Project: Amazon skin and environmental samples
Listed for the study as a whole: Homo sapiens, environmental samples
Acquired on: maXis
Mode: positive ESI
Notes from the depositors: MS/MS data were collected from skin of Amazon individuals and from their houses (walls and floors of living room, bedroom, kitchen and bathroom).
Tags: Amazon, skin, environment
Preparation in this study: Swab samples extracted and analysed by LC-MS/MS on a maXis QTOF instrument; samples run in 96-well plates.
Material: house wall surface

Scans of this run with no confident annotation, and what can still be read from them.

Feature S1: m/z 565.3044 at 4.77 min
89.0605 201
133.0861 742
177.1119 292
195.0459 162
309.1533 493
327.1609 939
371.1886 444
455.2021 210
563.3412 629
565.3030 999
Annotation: Small ions: 89.0605 C4H9O2+.

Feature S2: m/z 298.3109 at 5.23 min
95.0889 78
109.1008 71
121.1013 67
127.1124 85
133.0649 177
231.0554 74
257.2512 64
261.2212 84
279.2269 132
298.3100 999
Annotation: Best ion formula, uncertain: C19H40NO+.

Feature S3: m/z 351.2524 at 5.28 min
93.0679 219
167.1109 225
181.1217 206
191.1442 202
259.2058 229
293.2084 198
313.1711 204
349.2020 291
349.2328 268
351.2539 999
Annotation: Best ion formula, uncertain: C21H35O4+. This spectrum alone may not be enough to confirm it. Some main peaks are unassigned, so the spectrum may be mixed.

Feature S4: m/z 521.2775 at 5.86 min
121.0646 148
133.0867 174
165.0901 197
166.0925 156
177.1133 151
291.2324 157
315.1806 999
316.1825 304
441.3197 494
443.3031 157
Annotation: Best ion formula, uncertain: C29H37N4O5+. This spectrum alone may not be enough to confirm it.
Assigned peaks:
121.0646: C8H9O+
291.2324: C19H31O2+
315.1806: C17H23N4O2+

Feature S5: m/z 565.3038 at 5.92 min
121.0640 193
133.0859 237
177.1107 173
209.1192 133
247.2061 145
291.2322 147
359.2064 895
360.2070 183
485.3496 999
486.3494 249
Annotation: Unknown.

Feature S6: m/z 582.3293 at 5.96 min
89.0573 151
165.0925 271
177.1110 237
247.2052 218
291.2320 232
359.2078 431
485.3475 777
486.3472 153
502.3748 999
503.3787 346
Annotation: No confident match or formula.

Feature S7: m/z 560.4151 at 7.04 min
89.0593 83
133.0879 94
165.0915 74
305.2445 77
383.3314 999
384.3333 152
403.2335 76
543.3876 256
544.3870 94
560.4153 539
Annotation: Precursor loses NH3 to 543.3876. Small ions: 89.0593 C4H9O2+.

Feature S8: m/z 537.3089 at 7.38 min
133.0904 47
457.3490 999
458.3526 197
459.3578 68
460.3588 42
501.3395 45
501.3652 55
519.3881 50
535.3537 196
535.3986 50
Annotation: [M+Na]+ of C24H50O9S; a weak lead is CCCCCCCCCCCCCCOCCOCCOCCOCCOCCOS(=O)(=O)O or something close to it. Likely class: Organic sulfuric acids and derivatives. This ion alone may not settle the call.
Assigned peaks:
457.3490: C24H50NaO6+ (loss of SO3)

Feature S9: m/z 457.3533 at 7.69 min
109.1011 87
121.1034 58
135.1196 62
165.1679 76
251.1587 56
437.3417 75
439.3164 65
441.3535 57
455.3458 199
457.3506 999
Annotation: Small ions: 109.1011 C8H13+.

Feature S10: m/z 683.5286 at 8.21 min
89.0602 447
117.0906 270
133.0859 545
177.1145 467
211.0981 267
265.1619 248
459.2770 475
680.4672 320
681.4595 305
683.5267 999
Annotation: Best ion formula, uncertain: C36H75O11+.

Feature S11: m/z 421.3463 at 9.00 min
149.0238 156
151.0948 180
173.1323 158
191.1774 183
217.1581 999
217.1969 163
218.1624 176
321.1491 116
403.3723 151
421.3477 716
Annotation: Best ion formula, uncertain: C30H45O+.
Candidates, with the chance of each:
CC(C)C1C(O)CC2(C)CCC3(C)C(=CCC4C5(C)C=CC(=O)C(C)(C)C5CCC43C)C12 as [M+H-H2O]+, p=0.10
C=C1CCC2(C)CCC3(C)C(=CCC4C5(C)CCC(=O)C(C)(C)C5C=CC43C)C2C1C as [M+H]+, p=0.07
something else, p=0.83
Assigned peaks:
173.1323: C13H17+
217.1581: C15H21O+
421.3477: C30H45O+ (precursor)

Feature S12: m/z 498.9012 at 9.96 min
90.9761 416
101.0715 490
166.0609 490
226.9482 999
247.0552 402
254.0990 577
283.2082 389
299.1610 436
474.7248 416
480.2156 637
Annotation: Small ions: 101.0715 C4H9N2O+.

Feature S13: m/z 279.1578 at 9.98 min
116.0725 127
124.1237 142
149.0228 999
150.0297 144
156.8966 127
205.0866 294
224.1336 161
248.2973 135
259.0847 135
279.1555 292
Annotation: Best ion formula, uncertain: C16H23O4+. A better scan would help confirm this. Some main peaks are unassigned, so the spectrum may be mixed.
